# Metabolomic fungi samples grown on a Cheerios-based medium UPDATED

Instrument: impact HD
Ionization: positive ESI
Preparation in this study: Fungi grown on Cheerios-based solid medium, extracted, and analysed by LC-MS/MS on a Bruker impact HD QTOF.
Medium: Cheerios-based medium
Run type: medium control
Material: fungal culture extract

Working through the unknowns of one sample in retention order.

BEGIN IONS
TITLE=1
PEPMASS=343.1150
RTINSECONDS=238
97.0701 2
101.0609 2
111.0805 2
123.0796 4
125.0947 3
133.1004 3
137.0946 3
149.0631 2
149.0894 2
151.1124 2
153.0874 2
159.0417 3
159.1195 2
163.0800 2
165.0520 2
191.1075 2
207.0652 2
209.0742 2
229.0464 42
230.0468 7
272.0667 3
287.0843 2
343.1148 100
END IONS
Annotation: Tentatively mycophenolic acid, COc1c(C)c2c(c(O)c1CC=C(C)CCC(=O)O)C(=O)OC2 or a related isomer (C17H20O6, [M+Na]+). Likely class: Isocoumarans. (p = 0.57).
Fragment ions: 111.0805: C7H11O+; 123.0796: C8H11O+; 125.0947: C8H13O+; 133.1004: C10H13+; 153.0874: C7H14NaO2+; 159.0417: C8H8NaO2+; 165.0520: C7H10NaO3+; 207.0652: C11H11O4+; 229.0464: C11H10NaO4+; 343.1148: C17H20NaO6+ precursor
Possible structures for C17H20O6 [M+Na]+ (probability): mycophenolic acid, COc1c(C)c2c(c(O)c1CC=C(C)CCC(=O)O)C(=O)OC2 28%; COc1c(C)c2c(c(O)c1CC=C(C)CCC(=O)O)CC(=O)O2 21%; COc1c(C)c2c(c(O)c1CC=C(C)CCC(=O)O)C(=O)CO2 14%; CC(=CCc1c(O)c2c(c(C)c1CO)COC2=O)CCC(=O)O 8%; COc1c(C)c2c(c(O)c1CC=CCCCC(=O)O)C(=O)OC2 5%; other 24%

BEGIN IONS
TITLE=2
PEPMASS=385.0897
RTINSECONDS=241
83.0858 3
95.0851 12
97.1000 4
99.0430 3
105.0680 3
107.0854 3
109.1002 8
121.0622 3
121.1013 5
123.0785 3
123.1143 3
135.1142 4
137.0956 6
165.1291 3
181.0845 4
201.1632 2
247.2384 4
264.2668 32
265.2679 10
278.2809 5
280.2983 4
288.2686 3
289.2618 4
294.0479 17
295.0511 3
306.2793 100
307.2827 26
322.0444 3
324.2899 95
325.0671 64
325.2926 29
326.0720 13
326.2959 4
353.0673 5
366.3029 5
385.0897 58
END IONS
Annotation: Composition C18H18NaO8+; not identified further. Much of the strong signal is not assigned to this ion.

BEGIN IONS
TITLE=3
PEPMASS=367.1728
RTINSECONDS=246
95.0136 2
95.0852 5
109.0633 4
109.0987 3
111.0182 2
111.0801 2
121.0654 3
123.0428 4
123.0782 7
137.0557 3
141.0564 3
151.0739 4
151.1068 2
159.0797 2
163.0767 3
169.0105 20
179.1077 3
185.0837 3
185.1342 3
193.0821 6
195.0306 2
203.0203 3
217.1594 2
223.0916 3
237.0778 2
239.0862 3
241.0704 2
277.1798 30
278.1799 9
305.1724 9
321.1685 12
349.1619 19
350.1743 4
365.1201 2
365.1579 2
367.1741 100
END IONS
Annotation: Mass differences fit H2O to 349.1619. Fragments with one fitting formula: 151.1068 C5H15N2O3+, 111.0182 C4H3N2O2+, 95.0852 C7H11+.

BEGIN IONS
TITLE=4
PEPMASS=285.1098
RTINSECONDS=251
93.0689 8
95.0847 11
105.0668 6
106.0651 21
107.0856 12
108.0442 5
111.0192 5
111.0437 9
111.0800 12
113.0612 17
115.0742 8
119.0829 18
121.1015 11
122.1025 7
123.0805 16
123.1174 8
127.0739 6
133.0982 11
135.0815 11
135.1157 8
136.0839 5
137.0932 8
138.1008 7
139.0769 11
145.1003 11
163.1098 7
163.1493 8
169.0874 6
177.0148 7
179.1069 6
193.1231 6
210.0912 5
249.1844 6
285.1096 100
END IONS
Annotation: Ion formula probably C15H18NaO4+. (p = 0.78).
Fragment ions: 93.0689: C7H9+; 95.0847: C7H11+; 107.0856: C8H11+; 111.0437: C6H7O2+; 111.0800: C7H11O+; 115.0742: C6H11O2+; 121.1015: C9H13+; 123.0805: C8H11O+; 127.0739: C7H11O2+; 135.1157: C10H15+; 137.0932: C7H14NaO+; 145.1003: C11H13+; 177.0148: C7H6NaO4+; 179.1069: C11H15O2+; 285.1096: C15H18NaO4+ precursor

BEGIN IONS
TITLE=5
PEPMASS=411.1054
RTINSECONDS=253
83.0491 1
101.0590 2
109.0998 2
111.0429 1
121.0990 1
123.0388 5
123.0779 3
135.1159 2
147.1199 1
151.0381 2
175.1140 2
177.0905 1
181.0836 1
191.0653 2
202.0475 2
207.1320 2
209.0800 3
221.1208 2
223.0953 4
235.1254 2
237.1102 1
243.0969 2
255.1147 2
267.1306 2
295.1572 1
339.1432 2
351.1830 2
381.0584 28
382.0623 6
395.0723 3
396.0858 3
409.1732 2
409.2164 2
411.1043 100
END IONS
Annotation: Likely formula C20H20O8 ([M+Na]+, ion C20H20NaO8+). (p = 0.85).
Fragment ions: 83.0491: C5H7O+; 101.0590: C5H9O2+; 109.0998: C8H13+; 111.0429: C6H7O2+; 123.0779: C6H12NaO+; 135.1159: C10H15+; 151.0381: C8H7O3+; 177.0905: C11H13O2+; 223.0953: C12H15O4+; 243.0969: C13H16NaO3+; 381.0584: C18H14NaO8+ loss of C2H6; 395.0723: C19H16NaO8+ loss of CH4; 411.1043: C20H20NaO8+ precursor
Possible structures for C20H20O8 [M+Na]+ (probability): 3-O-methylfunicone, CC=Cc1occ(C(=O)c2c(OC)cc(OC)cc2C(=O)OC)c(=O)c1OC 45%; other 55%

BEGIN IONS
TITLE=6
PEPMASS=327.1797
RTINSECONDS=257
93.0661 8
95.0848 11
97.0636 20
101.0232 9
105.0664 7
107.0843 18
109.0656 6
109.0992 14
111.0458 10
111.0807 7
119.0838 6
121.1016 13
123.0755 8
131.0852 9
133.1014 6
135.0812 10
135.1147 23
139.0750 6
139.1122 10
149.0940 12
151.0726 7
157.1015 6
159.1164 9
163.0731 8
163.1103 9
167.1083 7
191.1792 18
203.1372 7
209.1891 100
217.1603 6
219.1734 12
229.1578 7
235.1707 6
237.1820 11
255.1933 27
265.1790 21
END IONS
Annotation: Ion formula probably C17H27O6+. (p = 0.59).
Fragment ions: 95.0848: C7H11+; 97.0636: C6H9O+; 101.0232: C4H5O3+; 107.0843: C8H11+; 111.0807: C7H11O+; 121.1016: C9H13+; 131.0852: C10H11+; 133.1014: C10H13+; 139.0750: C8H11O2+; 139.1122: C9H15O+; 157.1015: C12H13+; 159.1164: C12H15+; 163.1103: C11H15O+; 191.1792: C14H23+; 209.1891: C14H25O+; 219.1734: C15H23O+; 229.1578: C16H21O+ loss of CH6O5; 255.1933: C15H27O3+ loss of C2O3; 265.1790: C16H25O3+ loss of CH2O3

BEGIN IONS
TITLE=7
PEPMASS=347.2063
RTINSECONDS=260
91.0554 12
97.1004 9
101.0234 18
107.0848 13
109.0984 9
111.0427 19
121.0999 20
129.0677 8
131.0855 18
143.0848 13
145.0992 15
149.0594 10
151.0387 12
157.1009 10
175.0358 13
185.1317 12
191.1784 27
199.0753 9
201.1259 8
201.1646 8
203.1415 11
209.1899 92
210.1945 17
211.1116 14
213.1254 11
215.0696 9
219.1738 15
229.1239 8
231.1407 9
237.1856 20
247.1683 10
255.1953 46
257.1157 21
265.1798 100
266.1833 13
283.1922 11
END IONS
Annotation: Tentatively 3-Hydroxytetradecane-1,3,4-tricarboxylate, CCCCCCCCCCC(C(=O)O)C(O)(CCC(=O)O)C(=O)O or a related isomer (C17H30O7, [M+H]+). (p = 0.57).
Fragment ions: 97.1004: C7H13+; 101.0234: C4H5O3+; 107.0848: C8H11+; 111.0427: C6H7O2+; 121.0999: C9H13+; 131.0855: C10H11+; 143.0848: C11H11+; 149.0594: C9H9O2+; 151.0387: C8H7O3+; 157.1009: C12H13+; 185.1317: C14H17+; 191.1784: C14H23+; 201.1259: C14H17O+; 203.1415: C14H19O+; 209.1899: C14H25O+; 213.1254: C15H17O+; 219.1738: C15H23O+; 247.1683: C16H23O2+; 255.1953: C15H27O3+ loss of C2H4O4; 265.1798: C16H25O3+ loss of CH6O4
Possible structures for C17H30O7 [M+H]+ (probability): 3-Hydroxytetradecane-1,3,4-tricarboxylate, CCCCCCCCCCC(C(=O)O)C(O)(CCC(=O)O)C(=O)O 57%; 2-hydroxytetradecane-1,2,3-tricarboxylic acid, CCCCCCCCCCCC(C(=O)O)C(O)(CC(=O)O)C(=O)O 6%; other 37%

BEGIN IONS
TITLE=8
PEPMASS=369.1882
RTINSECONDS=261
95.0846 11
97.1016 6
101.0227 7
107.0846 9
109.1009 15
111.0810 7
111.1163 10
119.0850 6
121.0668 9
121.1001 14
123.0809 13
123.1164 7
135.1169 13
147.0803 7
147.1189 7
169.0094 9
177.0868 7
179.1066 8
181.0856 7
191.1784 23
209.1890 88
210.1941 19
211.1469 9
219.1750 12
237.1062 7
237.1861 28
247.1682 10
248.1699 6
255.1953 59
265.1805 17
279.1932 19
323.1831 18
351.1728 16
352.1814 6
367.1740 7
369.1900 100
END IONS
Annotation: Mass differences fit CH2O2 to 323.1831. Fragments with one fitting formula: 135.1169 C10H15+, 123.1164 C9H15+, 123.0809 C8H11O+, 121.1001 C9H13+, 119.0850 C9H11+, 111.1163 C8H15+, 111.0810 C7H11O+, 109.1009 C8H13+, 107.0846 C8H11+, 101.0227 C4H5O3+, 97.1016 C7H13+, 95.0846 C7H11+.
